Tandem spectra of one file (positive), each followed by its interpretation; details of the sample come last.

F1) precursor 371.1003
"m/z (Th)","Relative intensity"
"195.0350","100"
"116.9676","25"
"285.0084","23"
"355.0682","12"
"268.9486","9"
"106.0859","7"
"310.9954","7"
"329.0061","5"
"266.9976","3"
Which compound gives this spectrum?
Likely siloxane background ion. A better scan would help confirm this. Estimated probability 0.91. Retention 17.8 min.

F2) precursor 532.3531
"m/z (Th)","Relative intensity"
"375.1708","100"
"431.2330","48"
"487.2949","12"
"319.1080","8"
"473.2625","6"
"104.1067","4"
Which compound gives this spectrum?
Candidate ion formulas, none certain: C31H51NO4P+ (score 0.10, explains 88%). Precursor loses C2H7N to 487.2949. Retention 17.8 min.

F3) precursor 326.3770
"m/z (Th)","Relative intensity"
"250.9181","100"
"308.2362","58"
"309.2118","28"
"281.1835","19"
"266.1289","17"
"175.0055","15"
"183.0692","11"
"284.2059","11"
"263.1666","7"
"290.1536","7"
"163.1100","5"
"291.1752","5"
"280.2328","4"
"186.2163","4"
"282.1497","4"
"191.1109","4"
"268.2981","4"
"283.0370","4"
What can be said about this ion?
Tentative composition C22H48N+. Retention 18.0 min.

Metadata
Species: Mus musculus
MS platform: LTQ Orbitrap Velos Pro
Preparation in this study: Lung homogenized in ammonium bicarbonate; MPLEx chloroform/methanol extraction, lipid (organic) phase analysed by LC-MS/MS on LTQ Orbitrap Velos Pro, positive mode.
Time: 7 days
Material: lung
Method: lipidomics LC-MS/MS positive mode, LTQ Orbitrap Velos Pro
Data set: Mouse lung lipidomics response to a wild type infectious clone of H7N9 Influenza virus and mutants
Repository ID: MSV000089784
